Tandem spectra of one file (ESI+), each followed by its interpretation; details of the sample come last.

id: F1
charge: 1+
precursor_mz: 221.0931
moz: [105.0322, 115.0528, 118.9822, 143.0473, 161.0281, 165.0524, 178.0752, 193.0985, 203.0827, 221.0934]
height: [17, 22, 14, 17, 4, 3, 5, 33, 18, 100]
Neutral losses: H2O to 203.0827, CO to 193.0985, C6H6 to 143.0473. Formula: undetermined. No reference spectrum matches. RT = 8.1 min

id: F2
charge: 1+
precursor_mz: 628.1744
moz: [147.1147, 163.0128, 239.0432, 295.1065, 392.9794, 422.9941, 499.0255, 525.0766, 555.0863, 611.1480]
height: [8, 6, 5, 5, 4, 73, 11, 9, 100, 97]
Neutral losses: NH3 to 611.1480. Ranked ion formulas (unconfirmed): C27H31N3NaO13+, score 0.13. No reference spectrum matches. RT = 8.2 min

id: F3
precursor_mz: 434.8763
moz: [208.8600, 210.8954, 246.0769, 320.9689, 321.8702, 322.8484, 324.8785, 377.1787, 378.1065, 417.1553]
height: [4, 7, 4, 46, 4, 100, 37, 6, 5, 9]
Reads as inorganic or metal-containing ion. This scan alone may not settle the call. Confidence 0.78. RT = 8.4 min

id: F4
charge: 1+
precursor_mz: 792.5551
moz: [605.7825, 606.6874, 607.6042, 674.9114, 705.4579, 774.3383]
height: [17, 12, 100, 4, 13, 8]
Best ion formula, uncertain: C45H79NO8P+. RT = 8.5 min

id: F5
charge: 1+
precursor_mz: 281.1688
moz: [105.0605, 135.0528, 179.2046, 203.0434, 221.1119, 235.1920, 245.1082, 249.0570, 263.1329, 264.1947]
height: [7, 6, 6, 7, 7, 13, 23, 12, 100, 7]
Ranked ion formulas (unconfirmed): C15H25N2OS+, score 0.11. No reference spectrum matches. RT = 8.7 min

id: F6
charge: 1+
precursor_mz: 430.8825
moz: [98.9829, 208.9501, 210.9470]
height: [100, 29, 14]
Reads as inorganic or metal-containing ion. Confidence 0.80. RT = 8.8 min

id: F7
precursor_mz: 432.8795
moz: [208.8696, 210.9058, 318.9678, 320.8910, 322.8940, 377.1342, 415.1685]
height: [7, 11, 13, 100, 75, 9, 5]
Reads as inorganic or metal-containing ion. Confidence 0.80. RT = 8.9 min

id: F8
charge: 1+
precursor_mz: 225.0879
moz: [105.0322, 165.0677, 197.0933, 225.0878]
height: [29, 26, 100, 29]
Neutral losses: CO to 197.0933, C2H4O2 to 165.0677. Ranked ion formulas (unconfirmed): C8H18O5P+, score 0.11. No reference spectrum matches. RT = 8.9 min

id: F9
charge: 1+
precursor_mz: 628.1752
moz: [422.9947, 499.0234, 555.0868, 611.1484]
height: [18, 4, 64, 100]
Neutral losses: NH3 to 611.1484. Ranked ion formulas (unconfirmed): C33H30N3O8S+, score 0.24; C29H30N3O13+, score 0.20. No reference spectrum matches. RT = 9.3 min

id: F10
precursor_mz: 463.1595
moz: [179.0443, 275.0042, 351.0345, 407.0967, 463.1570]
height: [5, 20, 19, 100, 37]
Neutral losses: C4H8 to 407.0967. Ranked ion formulas (unconfirmed): C22H24N4NaO6+, score 0.10. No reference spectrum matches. RT = 9.5 min

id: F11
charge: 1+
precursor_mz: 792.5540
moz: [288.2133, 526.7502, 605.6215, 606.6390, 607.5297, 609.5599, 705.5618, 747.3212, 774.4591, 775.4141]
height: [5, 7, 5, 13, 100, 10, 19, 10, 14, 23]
Best ion formula, uncertain: C45H79NO8P+. Confidence 0.58. RT = 9.6 min.
Fragment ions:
  607.5297 C38H71O5+ (C7H8NO3P lost)
  609.5599 C42H73O2+ (C3H6NO6P lost)
  705.5618 C43H78O5P+ (C2HNO3 lost)

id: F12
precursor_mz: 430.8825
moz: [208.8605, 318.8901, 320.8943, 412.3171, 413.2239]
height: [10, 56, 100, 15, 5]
Reads as inorganic or metal-containing ion. This scan alone may not settle the call. Confidence 0.78. RT = 10.0 min

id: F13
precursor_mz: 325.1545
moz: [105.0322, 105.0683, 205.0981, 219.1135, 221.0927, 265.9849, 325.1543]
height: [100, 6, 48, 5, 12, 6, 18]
Best ion formula, uncertain: C19H21N2O3+. This scan alone may not settle the call. RT = 10.1 min

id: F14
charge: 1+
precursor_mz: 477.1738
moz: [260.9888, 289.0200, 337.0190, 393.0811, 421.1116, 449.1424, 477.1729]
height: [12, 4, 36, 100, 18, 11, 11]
Neutral losses: C2H4 to 449.1424, C4H8 to 421.1116. Ranked ion formulas (unconfirmed): C24H29O10+, score 0.30. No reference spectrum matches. RT = 10.4 min

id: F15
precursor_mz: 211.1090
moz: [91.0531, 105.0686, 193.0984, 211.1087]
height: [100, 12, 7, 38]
Best ion formula, uncertain: C8H20O4P+. This scan alone may not settle the call. RT = 10.4 min

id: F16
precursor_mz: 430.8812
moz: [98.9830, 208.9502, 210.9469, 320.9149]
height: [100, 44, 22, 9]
Reads as inorganic or metal-containing ion. Confidence 0.80. RT = 11.1 min

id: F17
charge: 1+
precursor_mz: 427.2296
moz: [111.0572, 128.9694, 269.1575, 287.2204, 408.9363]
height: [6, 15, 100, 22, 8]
Best ion formula, uncertain: C20H36NaO8+. This scan alone may not settle the call. RT = 11.1 min

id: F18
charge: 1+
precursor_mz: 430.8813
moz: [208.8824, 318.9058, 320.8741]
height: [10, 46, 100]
Reads as inorganic or metal-containing ion. This scan alone may not settle the call. Confidence 0.78. RT = 12.1 min

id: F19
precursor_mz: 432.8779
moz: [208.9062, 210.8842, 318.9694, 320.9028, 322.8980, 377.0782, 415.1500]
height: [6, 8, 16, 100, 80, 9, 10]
Reads as inorganic or metal-containing ion. Confidence 0.80. RT = 12.1 min

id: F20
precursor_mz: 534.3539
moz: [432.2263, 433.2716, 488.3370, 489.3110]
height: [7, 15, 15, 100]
Ranked ion formulas (unconfirmed): C29H48N3O6+, score 0.16. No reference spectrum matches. RT = 13.3 min

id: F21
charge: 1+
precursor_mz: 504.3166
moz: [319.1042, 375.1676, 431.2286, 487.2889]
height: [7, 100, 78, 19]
Neutral losses: NH3 to 487.2889. Ranked ion formulas (unconfirmed): C26H50NO4S2+, score 0.24. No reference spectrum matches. RT = 13.9 min

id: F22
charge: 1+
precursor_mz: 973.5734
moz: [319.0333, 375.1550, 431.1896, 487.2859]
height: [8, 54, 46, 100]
Best ion formula, uncertain: C54H82N2NaO12+. This scan alone may not settle the call. Confidence 0.65. RT = 14.0 min

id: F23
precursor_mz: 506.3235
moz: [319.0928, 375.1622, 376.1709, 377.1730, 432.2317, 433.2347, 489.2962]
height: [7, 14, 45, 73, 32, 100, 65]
Neutral losses: NH3 to 489.2962. Ranked ion formulas (unconfirmed): C25H49NO7P+, score 0.71. If C25H49NO7P+: fragments: 489.2962 C25H46O7P+, 433.2347 C21H38O7P+, 377.1730 C17H30O7P+. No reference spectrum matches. RT = 14.4 min

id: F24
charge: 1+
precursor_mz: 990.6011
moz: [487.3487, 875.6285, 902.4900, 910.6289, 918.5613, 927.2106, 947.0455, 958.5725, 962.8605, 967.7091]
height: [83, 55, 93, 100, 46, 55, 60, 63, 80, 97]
Best ion formula, uncertain: C54H85N3NaO12+. This ion alone may not settle the call. RT = 14.5 min

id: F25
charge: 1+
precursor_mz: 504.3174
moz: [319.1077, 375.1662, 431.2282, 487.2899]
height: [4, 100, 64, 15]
Neutral losses: NH3 to 487.2899. Ranked ion formulas (unconfirmed): C25H46NO9+, score 0.81; C26H50NO4S2+, score 0.12. Top candidate: [M+NH4]+ of C25H42O9. If C25H46NO9+: peaks explained: 487.2899 C25H43O9+, 431.2282 C21H35O9+, 375.1662 C17H27O9+. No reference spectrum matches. RT = 14.9 min

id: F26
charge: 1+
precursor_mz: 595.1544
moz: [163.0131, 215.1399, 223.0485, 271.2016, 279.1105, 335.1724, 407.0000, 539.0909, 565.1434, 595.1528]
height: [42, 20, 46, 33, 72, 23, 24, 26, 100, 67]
Neutral losses: CH2O to 565.1434, C4H8 to 539.0909. Formula: undetermined. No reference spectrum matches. RT = 15.1 min

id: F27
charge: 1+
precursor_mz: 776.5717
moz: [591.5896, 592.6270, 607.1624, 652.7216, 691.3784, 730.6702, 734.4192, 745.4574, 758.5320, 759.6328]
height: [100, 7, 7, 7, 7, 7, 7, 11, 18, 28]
Best ion formula, uncertain: C38H82NO14+. This scan alone may not settle the call. RT = 15.5 min

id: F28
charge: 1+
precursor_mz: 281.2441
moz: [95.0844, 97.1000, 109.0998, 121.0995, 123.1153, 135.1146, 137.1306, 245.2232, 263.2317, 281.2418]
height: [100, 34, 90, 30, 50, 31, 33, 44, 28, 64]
Neutral losses: 2 H2O to 245.2232. Formula: undetermined. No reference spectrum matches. RT = 15.7 min

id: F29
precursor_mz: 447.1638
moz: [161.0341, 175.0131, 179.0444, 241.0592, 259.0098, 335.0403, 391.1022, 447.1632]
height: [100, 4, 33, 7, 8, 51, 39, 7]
Neutral losses: C4H8 to 391.1022. Ranked ion formulas (unconfirmed): C22H24N4NaO5+, score 0.13. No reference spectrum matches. RT = 15.7 min

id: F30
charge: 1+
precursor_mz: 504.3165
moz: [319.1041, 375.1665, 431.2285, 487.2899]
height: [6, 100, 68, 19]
Neutral losses: NH3 to 487.2899. Ranked ion formulas (unconfirmed): C25H46NO9+, score 0.89. Top candidate: [M+NH4]+ of C25H42O9. If C25H46NO9+: peaks explained: 487.2899 C25H43O9+, 431.2285 C21H35O9+, 375.1665 C17H27O9+, 319.1041 C13H19O9+. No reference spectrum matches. RT = 15.9 min

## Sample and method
Organism: Homo sapiens
Mass spectrometer: LTQ Orbitrap Velos
Sample metadata: treatment: mock infection; strain: Calu-3; extract: MPLEx chloroform/methanol, organic phase (lipids); method: lipidomics LC-MS/MS, positive mode, C18 column, LTQ Orbitrap Velos; time: 24 h; material: cultured lung cells, lipid extract
Project: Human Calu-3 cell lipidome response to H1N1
Tags: omics, lipidomics, H7N9
